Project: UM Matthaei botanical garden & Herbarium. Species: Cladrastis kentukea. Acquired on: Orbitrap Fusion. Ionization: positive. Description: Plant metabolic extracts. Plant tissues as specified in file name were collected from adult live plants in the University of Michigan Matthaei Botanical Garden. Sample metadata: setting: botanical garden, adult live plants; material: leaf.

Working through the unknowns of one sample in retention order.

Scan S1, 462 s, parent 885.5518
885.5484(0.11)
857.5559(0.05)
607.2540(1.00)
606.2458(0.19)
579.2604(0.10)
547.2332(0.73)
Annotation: [M+H]+ of C55H72N4O6; a weak lead is Pheophytin-b, C=Cc1c(C)c2cc3nc(c4c5[nH]c(cc6nc(cc1[nH]2)C(C=O)=C6CC)c(C)c5C(=O)C4C(=O)OC)C(CCC(=O)OCC=C(C)CCCC(C)CCCC(C)CCCC(C)C)C3C or something close to it. (p = 0.67).
Annotated peaks: 547.2332 = C33H31N4O4+; 579.2604 = C34H35N4O5+; 606.2458 = C35H34N4O6+•; 607.2540 = C35H35N4O6+; 857.5559 = C54H73N4O5+ loss of CO; 885.5484 = C55H73N4O6+ precursor
Candidates for C55H72N4O6 [M+H]+, with the chance of each: Pheophytin-b, C=Cc1c(C)c2cc3nc(c4c5[nH]c(cc6nc(cc1[nH]2)C(C=O)=C6CC)c(C)c5C(=O)C4C(=O)OC)C(CCC(=O)OCC=C(C)CCCC(C)CCCC(C)CCCC(C)C)C3C (0.67); other (0.33)

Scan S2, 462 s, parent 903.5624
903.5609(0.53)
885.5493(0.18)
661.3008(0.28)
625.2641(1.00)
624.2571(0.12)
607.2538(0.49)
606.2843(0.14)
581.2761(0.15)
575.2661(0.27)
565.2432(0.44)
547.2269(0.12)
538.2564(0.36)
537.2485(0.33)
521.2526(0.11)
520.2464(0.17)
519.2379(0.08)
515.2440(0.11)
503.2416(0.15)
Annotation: [M+H]+ of C55H74N4O7; a weak lead is C=Cc1c(C)c2cc3nc(c4c5nc(cc6[nH]c(cc1[nH]2)c(C)c6CC)C(C)=C5C(=O)OC4(O)C(=O)OC)C(CCC(=O)OCC=C(C)CCCC(C)CCCC(C)CCCC(C)C)C3C or something close to it. (p = 0.59).
Annotated peaks: 537.2485 = C32H33N4O4+; 565.2432 = C33H33N4O5+; 575.2661 = C35H35N4O4+; 581.2761 = C34H37N4O5+; 606.2843 = C38H40NO6+; 607.2538 = C35H35N4O6+; 624.2571 = C35H36N4O7+•; 625.2641 = C35H37N4O7+; 661.3008 = C39H41N4O6+; 885.5493 = C55H73N4O6+ loss of H2O; 903.5609 = C55H75N4O7+ precursor
Candidates for C55H74N4O7 [M+H]+, with the chance of each: C=Cc1c(C)c2cc3nc(c4c5nc(cc6[nH]c(cc1[nH]2)c(C)c6CC)C(C)=C5C(=O)OC4(O)C(=O)OC)C(CCC(=O)OCC=C(C)CCCC(C)CCCC(C)CCCC(C)C)C3C (0.59); other (0.41)

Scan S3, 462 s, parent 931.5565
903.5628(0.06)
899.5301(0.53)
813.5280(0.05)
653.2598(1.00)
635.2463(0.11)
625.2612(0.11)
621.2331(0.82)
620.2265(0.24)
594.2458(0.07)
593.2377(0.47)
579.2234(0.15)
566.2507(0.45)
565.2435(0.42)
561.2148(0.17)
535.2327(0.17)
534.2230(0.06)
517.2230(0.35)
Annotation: Tentative composition C56H75N4O8+. (p = 0.54).
Annotated peaks: 534.2230 = C29H32N3O7+; 565.2435 = C33H33N4O5+; 566.2507 = C30H36N3O8+; 579.2234 = C33H31N4O6+; 593.2377 = C34H33N4O6+; 594.2458 = C36H36NO7+; 620.2265 = C37H34NO8+; 621.2331 = C35H33N4O7+; 653.2598 = C36H37N4O8+; 899.5301 = C55H71N4O7+ loss of CH4O; 903.5628 = C55H75N4O7+ loss of CO
Candidates for C56H74N4O8 [M+H]+, with the chance of each: C=CC1=C(C)C2=NC1=CC1=NC(=C(CC)C1=CO)C=C1N=C3C(=C1C)C(=O)OC(OC)(C(=O)OC)C3=C1NC(=C2)C(C)C1CCC(=O)OCC=C(C)CCCC(C)CCCC(C)CCCC(C)C (0.16); C=CC1=C(C)C2=NC1=CC1=NC(=C(CC)C1=CO)C=C1N=C(C(C(=O)OC)=C1C)C(C(=O)C(=O)OC)=C1NC(=C2)C(C)C1CCC(=O)OCC=C(C)CCCC(C)CCCC(C)CCCC(C)C (0.13); other (0.71)

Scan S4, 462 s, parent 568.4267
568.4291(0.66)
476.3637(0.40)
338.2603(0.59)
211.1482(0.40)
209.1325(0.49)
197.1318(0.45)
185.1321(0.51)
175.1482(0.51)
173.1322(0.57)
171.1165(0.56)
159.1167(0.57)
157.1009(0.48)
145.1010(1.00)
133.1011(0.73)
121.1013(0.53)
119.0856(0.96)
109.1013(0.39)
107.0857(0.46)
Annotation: Ranked ion formulas (unconfirmed): C36H59NO2P+ (score 0.16, explains 100%). Low-mass fragments fit 173.1322 C13H17+, 171.1165 C13H15+, 159.1167 C12H15+, 157.1009 C12H13+, 145.1010 C11H13+, 133.1011 C10H13+, 119.0856 C9H11+, 109.1013 C8H13+, 107.0857 C8H11+.

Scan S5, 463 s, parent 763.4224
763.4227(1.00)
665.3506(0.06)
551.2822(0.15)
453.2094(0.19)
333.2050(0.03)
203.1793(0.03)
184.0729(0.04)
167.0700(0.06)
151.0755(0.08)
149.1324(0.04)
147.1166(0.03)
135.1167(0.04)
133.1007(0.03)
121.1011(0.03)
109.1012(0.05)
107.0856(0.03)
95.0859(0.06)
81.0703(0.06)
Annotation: Low-mass fragments fit 149.1324 C11H17+, 147.1166 C11H15+, 135.1167 C10H15+, 133.1007 C10H13+, 109.1012 C8H13+, 107.0856 C8H11+, 95.0859 C7H11+, 81.0703 C6H9+.

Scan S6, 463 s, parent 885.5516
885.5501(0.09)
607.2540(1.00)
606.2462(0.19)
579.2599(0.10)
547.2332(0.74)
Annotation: [M+H]+ of C55H72N4O6; a weak lead is Pheophytin-b, C=Cc1c(C)c2cc3nc(c4c5[nH]c(cc6nc(cc1[nH]2)C(C=O)=C6CC)c(C)c5C(=O)C4C(=O)OC)C(CCC(=O)OCC=C(C)CCCC(C)CCCC(C)CCCC(C)C)C3C or something close to it. (p = 0.67).
Annotated peaks: 547.2332 = C33H31N4O4+; 579.2599 = C34H35N4O5+; 606.2462 = C35H34N4O6+•; 607.2540 = C35H35N4O6+; 885.5501 = C55H73N4O6+ precursor
Candidates for C55H72N4O6 [M+H]+, with the chance of each: Pheophytin-b, C=Cc1c(C)c2cc3nc(c4c5[nH]c(cc6nc(cc1[nH]2)C(C=O)=C6CC)c(C)c5C(=O)C4C(=O)OC)C(CCC(=O)OCC=C(C)CCCC(C)CCCC(C)CCCC(C)C)C3C (0.67); other (0.33)

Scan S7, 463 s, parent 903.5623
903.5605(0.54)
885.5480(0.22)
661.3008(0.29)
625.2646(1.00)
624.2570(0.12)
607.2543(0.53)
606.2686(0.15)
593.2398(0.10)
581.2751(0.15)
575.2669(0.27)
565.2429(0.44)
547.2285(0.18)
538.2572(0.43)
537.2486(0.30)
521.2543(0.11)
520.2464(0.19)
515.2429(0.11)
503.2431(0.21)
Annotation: [M+H]+ of C55H74N4O7; a weak lead is C=Cc1c(C)c2cc3nc(c4c5nc(cc6[nH]c(cc1[nH]2)c(C)c6CC)C(C)=C5C(=O)OC4(O)C(=O)OC)C(CCC(=O)OCC=C(C)CCCC(C)CCCC(C)CCCC(C)C)C3C or something close to it. (p = 0.59).
Annotated peaks: 537.2486 = C32H33N4O4+; 538.2572 = C34H36NO5+; 565.2429 = C33H33N4O5+; 581.2751 = C34H37N4O5+; 593.2398 = C34H33N4O6+; 607.2543 = C35H35N4O6+; 624.2570 = C35H36N4O7+•; 625.2646 = C35H37N4O7+; 661.3008 = C39H41N4O6+; 885.5480 = C55H73N4O6+ loss of H2O; 903.5605 = C55H75N4O7+ precursor
Candidates for C55H74N4O7 [M+H]+, with the chance of each: C=Cc1c(C)c2cc3nc(c4c5nc(cc6[nH]c(cc1[nH]2)c(C)c6CC)C(C)=C5C(=O)OC4(O)C(=O)OC)C(CCC(=O)OCC=C(C)CCCC(C)CCCC(C)CCCC(C)C)C3C (0.59); other (0.41)

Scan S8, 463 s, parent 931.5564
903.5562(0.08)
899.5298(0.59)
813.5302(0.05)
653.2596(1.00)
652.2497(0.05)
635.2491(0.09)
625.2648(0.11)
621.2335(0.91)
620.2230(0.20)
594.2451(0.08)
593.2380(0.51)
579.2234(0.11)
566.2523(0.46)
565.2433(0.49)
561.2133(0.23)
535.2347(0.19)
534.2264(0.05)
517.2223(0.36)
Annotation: Tentative composition C56H75N4O8+. (p = 0.54).
Annotated peaks: 534.2264 = C34H32NO5+; 561.2133 = C33H29N4O5+; 565.2433 = C33H33N4O5+; 566.2523 = C35H36NO6+; 579.2234 = C33H31N4O6+; 593.2380 = C34H33N4O6+; 621.2335 = C35H33N4O7+; 625.2648 = C35H37N4O7+; 635.2491 = C36H35N4O7+; 653.2596 = C36H37N4O8+; 899.5298 = C55H71N4O7+ loss of CH4O
Candidates for C56H74N4O8 [M+H]+, with the chance of each: C=CC1=C(C)C2=NC1=CC1=NC(=C(CC)C1=CO)C=C1N=C3C(=C1C)C(=O)OC(OC)(C(=O)OC)C3=C1NC(=C2)C(C)C1CCC(=O)OCC=C(C)CCCC(C)CCCC(C)CCCC(C)C (0.16); C=CC1=C(C)C2=NC1=CC1=NC(=C(CC)C1=CO)C=C1N=C(C(C(=O)OC)=C1C)C(C(=O)C(=O)OC)=C1NC(=C2)C(C)C1CCC(=O)OCC=C(C)CCCC(C)CCCC(C)CCCC(C)C (0.13); other (0.71)

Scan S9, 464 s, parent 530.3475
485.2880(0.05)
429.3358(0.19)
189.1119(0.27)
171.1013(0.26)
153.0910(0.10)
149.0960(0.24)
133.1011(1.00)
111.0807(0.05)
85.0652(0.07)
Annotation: C31H48NO6+; most likely C31H44O6 as [M+NH4]+. No structure assigned. Likely class: Benzene and substituted derivatives. (p = 0.89).
Annotated peaks: 85.0652 = C5H9O+; 111.0807 = C7H11O+; 133.1011 = C10H13+; 149.0960 = C10H13O+; 153.0910 = C9H13O2+; 171.1013 = C9H15O3+; 189.1119 = C9H17O4+; 429.3358 = C28H45O3+ loss of C3H3NO3; 485.2880 = C29H41O6+ loss of C2H7N

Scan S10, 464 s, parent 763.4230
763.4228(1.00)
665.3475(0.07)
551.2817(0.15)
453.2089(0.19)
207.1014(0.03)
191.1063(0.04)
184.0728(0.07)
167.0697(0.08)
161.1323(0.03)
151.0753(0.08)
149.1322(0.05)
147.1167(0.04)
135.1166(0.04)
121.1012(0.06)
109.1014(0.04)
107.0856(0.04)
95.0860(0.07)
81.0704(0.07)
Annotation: Low-mass fragments fit 161.1323 C12H17+, 149.1322 C11H17+, 147.1167 C11H15+, 135.1166 C10H15+, 109.1014 C8H13+, 107.0856 C8H11+, 95.0860 C7H11+, 81.0704 C6H9+.

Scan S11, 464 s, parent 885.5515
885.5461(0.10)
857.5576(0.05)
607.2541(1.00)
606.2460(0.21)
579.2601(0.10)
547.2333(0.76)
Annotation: [M+H]+ of C55H72N4O6; a weak lead is Pheophytin-b, C=Cc1c(C)c2cc3nc(c4c5[nH]c(cc6nc(cc1[nH]2)C(C=O)=C6CC)c(C)c5C(=O)C4C(=O)OC)C(CCC(=O)OCC=C(C)CCCC(C)CCCC(C)CCCC(C)C)C3C or something close to it. (p = 0.67).
Annotated peaks: 547.2333 = C33H31N4O4+; 579.2601 = C34H35N4O5+; 606.2460 = C35H34N4O6+•; 607.2541 = C35H35N4O6+; 857.5576 = C54H73N4O5+ loss of CO; 885.5461 = C55H73N4O6+ precursor
Candidates for C55H72N4O6 [M+H]+, with the chance of each: Pheophytin-b, C=Cc1c(C)c2cc3nc(c4c5[nH]c(cc6nc(cc1[nH]2)C(C=O)=C6CC)c(C)c5C(=O)C4C(=O)OC)C(CCC(=O)OCC=C(C)CCCC(C)CCCC(C)CCCC(C)C)C3C (0.67); other (0.33)

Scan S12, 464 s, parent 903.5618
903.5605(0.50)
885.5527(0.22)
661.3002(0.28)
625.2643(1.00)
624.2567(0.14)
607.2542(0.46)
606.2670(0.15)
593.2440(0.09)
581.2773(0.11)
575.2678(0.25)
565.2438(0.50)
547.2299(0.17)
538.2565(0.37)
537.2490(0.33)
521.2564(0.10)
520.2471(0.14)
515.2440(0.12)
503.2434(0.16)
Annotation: [M+H]+ of C55H74N4O7; a weak lead is C=Cc1c(C)c2cc3nc(c4c5nc(cc6[nH]c(cc1[nH]2)c(C)c6CC)C(C)=C5C(=O)OC4(O)C(=O)OC)C(CCC(=O)OCC=C(C)CCCC(C)CCCC(C)CCCC(C)C)C3C or something close to it. (p = 0.59).
Annotated peaks: 520.2471 = C34H34NO4+; 537.2490 = C32H33N4O4+; 547.2299 = C30H33N3O7+•; 565.2438 = C33H33N4O5+; 575.2678 = C37H37NO5+•; 607.2542 = C35H35N4O6+; 624.2567 = C35H36N4O7+•; 625.2643 = C35H37N4O7+; 661.3002 = C39H41N4O6+; 885.5527 = C55H73N4O6+ loss of H2O; 903.5605 = C55H75N4O7+ precursor
Candidates for C55H74N4O7 [M+H]+, with the chance of each: C=Cc1c(C)c2cc3nc(c4c5nc(cc6[nH]c(cc1[nH]2)c(C)c6CC)C(C)=C5C(=O)OC4(O)C(=O)OC)C(CCC(=O)OCC=C(C)CCCC(C)CCCC(C)CCCC(C)C)C3C (0.59); other (0.41)

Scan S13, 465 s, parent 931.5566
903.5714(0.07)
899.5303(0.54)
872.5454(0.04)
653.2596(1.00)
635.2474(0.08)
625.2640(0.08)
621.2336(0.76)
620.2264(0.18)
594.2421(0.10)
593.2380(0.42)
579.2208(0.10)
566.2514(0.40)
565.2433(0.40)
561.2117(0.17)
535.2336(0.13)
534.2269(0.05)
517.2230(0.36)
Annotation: Tentative composition C56H75N4O8+. (p = 0.54).
Annotated peaks: 534.2269 = C34H32NO5+; 561.2117 = C33H29N4O5+; 565.2433 = C33H33N4O5+; 593.2380 = C34H33N4O6+; 620.2264 = C37H34NO8+; 621.2336 = C35H33N4O7+; 625.2640 = C35H37N4O7+; 635.2474 = C36H35N4O7+; 653.2596 = C36H37N4O8+; 899.5303 = C55H71N4O7+ loss of CH4O
Candidates for C56H74N4O8 [M+H]+, with the chance of each: C=CC1=C(C)C2=NC1=CC1=NC(=C(CC)C1=CO)C=C1N=C3C(=C1C)C(=O)OC(OC)(C(=O)OC)C3=C1NC(=C2)C(C)C1CCC(=O)OCC=C(C)CCCC(C)CCCC(C)CCCC(C)C (0.16); C=CC1=C(C)C2=NC1=CC1=NC(=C(CC)C1=CO)C=C1N=C(C(C(=O)OC)=C1C)C(C(=O)C(=O)OC)=C1NC(=C2)C(C)C1CCC(=O)OCC=C(C)CCCC(C)CCCC(C)CCCC(C)C (0.13); other (0.71)

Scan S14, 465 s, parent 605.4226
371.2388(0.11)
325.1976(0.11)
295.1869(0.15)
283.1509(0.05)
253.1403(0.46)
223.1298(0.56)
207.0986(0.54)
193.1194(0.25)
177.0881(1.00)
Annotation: [M+Na]+ of C30H62O10; a weak lead is Polidocanol, CCCCCCCCCCCCOCCOCCOCCOCCOCCOCCOCCOCCOCCO or something close to it. This ion alone may not settle the call. (p = 0.69).
Annotated peaks: 371.2388 = C18H36NaO6+

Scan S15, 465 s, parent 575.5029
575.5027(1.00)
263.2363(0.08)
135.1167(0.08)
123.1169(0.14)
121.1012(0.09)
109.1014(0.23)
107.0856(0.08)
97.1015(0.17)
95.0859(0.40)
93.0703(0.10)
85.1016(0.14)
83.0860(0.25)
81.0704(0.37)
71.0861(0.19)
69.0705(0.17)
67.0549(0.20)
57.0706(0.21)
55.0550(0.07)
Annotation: C37H67O4+; most likely C37H68O5 as [M+H-H2O]+. No structure assigned. (p = 0.75).
Annotated peaks: 55.0550 = C4H7+; 57.0706 = C4H9+; 67.0549 = C5H7+; 69.0705 = C5H9+; 71.0861 = C5H11+; 81.0704 = C6H9+; 83.0860 = C6H11+; 85.1016 = C6H13+; 93.0703 = C7H9+; 95.0859 = C7H11+; 97.1015 = C7H13+; 107.0856 = C8H11+; 109.1014 = C8H13+; 123.1169 = C9H15+; 135.1167 = C10H15+; 263.2363 = C18H31O+; 575.5027 = C37H67O4+ precursor

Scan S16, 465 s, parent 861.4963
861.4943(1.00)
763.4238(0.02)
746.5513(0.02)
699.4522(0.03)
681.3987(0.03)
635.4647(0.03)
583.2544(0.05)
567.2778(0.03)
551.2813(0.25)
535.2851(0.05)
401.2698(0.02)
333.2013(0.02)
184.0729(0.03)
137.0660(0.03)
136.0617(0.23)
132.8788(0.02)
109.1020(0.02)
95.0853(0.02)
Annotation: Tentative composition C45H74NaO14+. A better scan would help confirm this. (p = 0.72).
Annotated peaks: 95.0853 = C7H11+; 109.1020 = C8H13+; 184.0729 = C9H12O4+•; 401.2698 = C25H37O4+; 535.2851 = C27H44NaO9+; 551.2813 = C27H44NaO10+; 681.3987 = C38H58NaO9+ loss of C7H16O5; 699.4522 = C34H67O14+ loss of C11H7Na; 861.4943 = C45H74NaO14+ precursor

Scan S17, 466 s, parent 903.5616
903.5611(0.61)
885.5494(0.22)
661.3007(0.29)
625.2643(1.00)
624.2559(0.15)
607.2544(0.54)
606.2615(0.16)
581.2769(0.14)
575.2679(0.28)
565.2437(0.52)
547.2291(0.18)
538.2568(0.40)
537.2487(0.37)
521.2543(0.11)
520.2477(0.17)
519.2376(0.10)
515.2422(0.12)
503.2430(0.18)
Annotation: [M+H]+ of C55H74N4O7; a weak lead is C=Cc1c(C)c2cc3nc(c4c5nc(cc6[nH]c(cc1[nH]2)c(C)c6CC)C(C)=C5C(=O)OC4(O)C(=O)OC)C(CCC(=O)OCC=C(C)CCCC(C)CCCC(C)CCCC(C)C)C3C or something close to it. (p = 0.59).
Annotated peaks: 520.2477 = C34H34NO4+; 537.2487 = C32H33N4O4+; 547.2291 = C30H33N3O7+•; 565.2437 = C33H33N4O5+; 575.2679 = C37H37NO5+•; 606.2615 = C36H36N3O6+; 607.2544 = C35H35N4O6+; 624.2559 = C35H36N4O7+•; 625.2643 = C35H37N4O7+; 661.3007 = C39H41N4O6+; 885.5494 = C55H73N4O6+ loss of H2O; 903.5611 = C55H75N4O7+ precursor
Candidates for C55H74N4O7 [M+H]+, with the chance of each: C=Cc1c(C)c2cc3nc(c4c5nc(cc6[nH]c(cc1[nH]2)c(C)c6CC)C(C)=C5C(=O)OC4(O)C(=O)OC)C(CCC(=O)OCC=C(C)CCCC(C)CCCC(C)CCCC(C)C)C3C (0.59); other (0.41)

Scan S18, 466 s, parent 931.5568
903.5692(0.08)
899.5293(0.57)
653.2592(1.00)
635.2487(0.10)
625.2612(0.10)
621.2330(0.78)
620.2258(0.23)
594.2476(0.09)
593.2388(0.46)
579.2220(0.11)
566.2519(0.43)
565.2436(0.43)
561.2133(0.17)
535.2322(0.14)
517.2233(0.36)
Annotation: Tentative composition C56H75N4O8+. (p = 0.54).
Annotated peaks: 561.2133 = C33H29N4O5+; 565.2436 = C33H33N4O5+; 579.2220 = C33H31N4O6+; 593.2388 = C34H33N4O6+; 594.2476 = C36H36NO7+; 620.2258 = C37H34NO8+; 621.2330 = C35H33N4O7+; 635.2487 = C36H35N4O7+; 653.2592 = C36H37N4O8+; 899.5293 = C55H71N4O7+ loss of CH4O
Candidates for C56H74N4O8 [M+H]+, with the chance of each: C=CC1=C(C)C2=NC1=CC1=NC(=C(CC)C1=CO)C=C1N=C3C(=C1C)C(=O)OC(OC)(C(=O)OC)C3=C1NC(=C2)C(C)C1CCC(=O)OCC=C(C)CCCC(C)CCCC(C)CCCC(C)C (0.16); C=CC1=C(C)C2=NC1=CC1=NC(=C(CC)C1=CO)C=C1N=C(C(C(=O)OC)=C1C)C(C(=O)C(=O)OC)=C1NC(=C2)C(C)C1CCC(=O)OCC=C(C)CCCC(C)CCCC(C)CCCC(C)C (0.13); other (0.71)

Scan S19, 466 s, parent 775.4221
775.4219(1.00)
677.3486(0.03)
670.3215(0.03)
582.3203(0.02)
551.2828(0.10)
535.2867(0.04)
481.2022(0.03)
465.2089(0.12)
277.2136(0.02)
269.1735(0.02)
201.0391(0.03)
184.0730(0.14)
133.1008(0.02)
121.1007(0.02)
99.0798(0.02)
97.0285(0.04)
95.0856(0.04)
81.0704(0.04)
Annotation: Low-mass fragments fit 133.1008 C10H13+, 97.0285 C5H5O2+, 95.0856 C7H11+, 81.0704 C6H9+.

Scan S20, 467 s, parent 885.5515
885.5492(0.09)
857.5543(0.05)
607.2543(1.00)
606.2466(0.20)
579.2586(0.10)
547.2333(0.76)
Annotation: [M+H]+ of C55H72N4O6; a weak lead is Pheophytin-b, C=Cc1c(C)c2cc3nc(c4c5[nH]c(cc6nc(cc1[nH]2)C(C=O)=C6CC)c(C)c5C(=O)C4C(=O)OC)C(CCC(=O)OCC=C(C)CCCC(C)CCCC(C)CCCC(C)C)C3C or something close to it. (p = 0.67).
Annotated peaks: 547.2333 = C33H31N4O4+; 579.2586 = C34H35N4O5+; 606.2466 = C35H34N4O6+•; 607.2543 = C35H35N4O6+; 857.5543 = C54H73N4O5+ loss of CO; 885.5492 = C55H73N4O6+ precursor
Candidates for C55H72N4O6 [M+H]+, with the chance of each: Pheophytin-b, C=Cc1c(C)c2cc3nc(c4c5[nH]c(cc6nc(cc1[nH]2)C(C=O)=C6CC)c(C)c5C(=O)C4C(=O)OC)C(CCC(=O)OCC=C(C)CCCC(C)CCCC(C)CCCC(C)C)C3C (0.67); other (0.33)

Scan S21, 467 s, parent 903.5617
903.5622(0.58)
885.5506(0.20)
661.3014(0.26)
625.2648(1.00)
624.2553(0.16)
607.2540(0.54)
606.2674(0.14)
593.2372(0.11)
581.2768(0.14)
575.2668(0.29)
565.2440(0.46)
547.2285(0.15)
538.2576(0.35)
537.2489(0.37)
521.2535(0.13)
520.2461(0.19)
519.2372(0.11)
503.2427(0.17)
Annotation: [M+H]+ of C55H74N4O7; a weak lead is C=Cc1c(C)c2cc3nc(c4c5nc(cc6[nH]c(cc1[nH]2)c(C)c6CC)C(C)=C5C(=O)OC4(O)C(=O)OC)C(CCC(=O)OCC=C(C)CCCC(C)CCCC(C)CCCC(C)C)C3C or something close to it. (p = 0.59).
Annotated peaks: 537.2489 = C32H33N4O4+; 538.2576 = C34H36NO5+; 565.2440 = C33H33N4O5+; 581.2768 = C34H37N4O5+; 593.2372 = C34H33N4O6+; 607.2540 = C35H35N4O6+; 624.2553 = C35H36N4O7+•; 625.2648 = C35H37N4O7+; 661.3014 = C39H41N4O6+; 885.5506 = C55H73N4O6+ loss of H2O; 903.5622 = C55H75N4O7+ precursor
Candidates for C55H74N4O7 [M+H]+, with the chance of each: C=Cc1c(C)c2cc3nc(c4c5nc(cc6[nH]c(cc1[nH]2)c(C)c6CC)C(C)=C5C(=O)OC4(O)C(=O)OC)C(CCC(=O)OCC=C(C)CCCC(C)CCCC(C)CCCC(C)C)C3C (0.59); other (0.41)

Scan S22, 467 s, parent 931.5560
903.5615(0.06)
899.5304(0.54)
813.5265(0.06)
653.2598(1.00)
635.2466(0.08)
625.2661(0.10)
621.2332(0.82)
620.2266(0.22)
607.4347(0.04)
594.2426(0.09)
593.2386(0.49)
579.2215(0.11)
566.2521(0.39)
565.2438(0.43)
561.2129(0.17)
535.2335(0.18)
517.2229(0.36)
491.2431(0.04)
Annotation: Tentative composition C56H75N4O8+. (p = 0.54).
Annotated peaks: 561.2129 = C33H29N4O5+; 565.2438 = C33H33N4O5+; 566.2521 = C35H36NO6+; 579.2215 = C33H31N4O6+; 593.2386 = C34H33N4O6+; 620.2266 = C37H34NO8+; 621.2332 = C35H33N4O7+; 625.2661 = C35H37N4O7+; 653.2598 = C36H37N4O8+; 899.5304 = C55H71N4O7+ loss of CH4O; 903.5615 = C55H75N4O7+ loss of CO
Candidates for C56H74N4O8 [M+H]+, with the chance of each: C=CC1=C(C)C2=NC1=CC1=NC(=C(CC)C1=CO)C=C1N=C3C(=C1C)C(=O)OC(OC)(C(=O)OC)C3=C1NC(=C2)C(C)C1CCC(=O)OCC=C(C)CCCC(C)CCCC(C)CCCC(C)C (0.16); C=CC1=C(C)C2=NC1=CC1=NC(=C(CC)C1=CO)C=C1N=C(C(C(=O)OC)=C1C)C(C(=O)C(=O)OC)=C1NC(=C2)C(C)C1CCC(=O)OCC=C(C)CCCC(C)CCCC(C)CCCC(C)C (0.13); other (0.71)

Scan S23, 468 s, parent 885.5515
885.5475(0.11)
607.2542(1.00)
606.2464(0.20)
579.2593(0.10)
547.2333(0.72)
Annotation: [M+H]+ of C55H72N4O6; a weak lead is Pheophytin-b, C=Cc1c(C)c2cc3nc(c4c5[nH]c(cc6nc(cc1[nH]2)C(C=O)=C6CC)c(C)c5C(=O)C4C(=O)OC)C(CCC(=O)OCC=C(C)CCCC(C)CCCC(C)CCCC(C)C)C3C or something close to it. Likely class: Tetrapyrroles and derivatives. (p = 0.67).
Annotated peaks: 547.2333 = C33H31N4O4+; 579.2593 = C34H35N4O5+; 606.2464 = C35H34N4O6+•; 607.2542 = C35H35N4O6+; 885.5475 = C55H73N4O6+ precursor
Candidates for C55H72N4O6 [M+H]+, with the chance of each: Pheophytin-b, C=Cc1c(C)c2cc3nc(c4c5[nH]c(cc6nc(cc1[nH]2)C(C=O)=C6CC)c(C)c5C(=O)C4C(=O)OC)C(CCC(=O)OCC=C(C)CCCC(C)CCCC(C)CCCC(C)C)C3C (0.67); other (0.33)

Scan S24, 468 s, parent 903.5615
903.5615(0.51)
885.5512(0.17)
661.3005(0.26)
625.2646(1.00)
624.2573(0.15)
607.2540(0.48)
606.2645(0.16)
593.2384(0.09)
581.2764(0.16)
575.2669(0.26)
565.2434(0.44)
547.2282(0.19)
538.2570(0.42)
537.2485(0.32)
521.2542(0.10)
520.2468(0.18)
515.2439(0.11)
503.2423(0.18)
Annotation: [M+H]+ of C55H74N4O7; a weak lead is C=Cc1c(C)c2cc3nc(c4c5nc(cc6[nH]c(cc1[nH]2)c(C)c6CC)C(C)=C5C(=O)OC4(O)C(=O)OC)C(CCC(=O)OCC=C(C)CCCC(C)CCCC(C)CCCC(C)C)C3C or something close to it. (p = 0.59).
Annotated peaks: 520.2468 = C34H34NO4+; 537.2485 = C32H33N4O4+; 565.2434 = C33H33N4O5+; 581.2764 = C34H37N4O5+; 593.2384 = C34H33N4O6+; 607.2540 = C35H35N4O6+; 624.2573 = C35H36N4O7+•; 625.2646 = C35H37N4O7+; 661.3005 = C39H41N4O6+; 885.5512 = C55H73N4O6+ loss of H2O; 903.5615 = C55H75N4O7+ precursor
Candidates for C55H74N4O7 [M+H]+, with the chance of each: C=Cc1c(C)c2cc3nc(c4c5nc(cc6[nH]c(cc1[nH]2)c(C)c6CC)C(C)=C5C(=O)OC4(O)C(=O)OC)C(CCC(=O)OCC=C(C)CCCC(C)CCCC(C)CCCC(C)C)C3C (0.59); other (0.41)

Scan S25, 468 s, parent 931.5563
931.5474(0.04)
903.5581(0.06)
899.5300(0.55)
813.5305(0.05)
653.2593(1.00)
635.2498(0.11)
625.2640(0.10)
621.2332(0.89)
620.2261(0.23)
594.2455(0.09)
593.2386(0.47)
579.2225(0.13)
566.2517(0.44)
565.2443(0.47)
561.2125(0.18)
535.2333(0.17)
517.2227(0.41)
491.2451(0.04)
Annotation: Tentative composition C56H75N4O8+. (p = 0.54).
Annotated peaks: 491.2451 = C31H31N4O2+; 561.2125 = C33H29N4O5+; 565.2443 = C33H33N4O5+; 579.2225 = C33H31N4O6+; 593.2386 = C34H33N4O6+; 620.2261 = C37H34NO8+; 621.2332 = C35H33N4O7+; 625.2640 = C35H37N4O7+; 635.2498 = C36H35N4O7+; 653.2593 = C36H37N4O8+; 899.5300 = C55H71N4O7+ loss of CH4O; 931.5474 = C56H75N4O8+ precursor
Candidates for C56H74N4O8 [M+H]+, with the chance of each: C=CC1=C(C)C2=NC1=CC1=NC(=C(CC)C1=CO)C=C1N=C3C(=C1C)C(=O)OC(OC)(C(=O)OC)C3=C1NC(=C2)C(C)C1CCC(=O)OCC=C(C)CCCC(C)CCCC(C)CCCC(C)C (0.16); C=CC1=C(C)C2=NC1=CC1=NC(=C(CC)C1=CO)C=C1N=C(C(C(=O)OC)=C1C)C(C(=O)C(=O)OC)=C1NC(=C2)C(C)C1CCC(=O)OCC=C(C)CCCC(C)CCCC(C)CCCC(C)C (0.13); other (0.71)
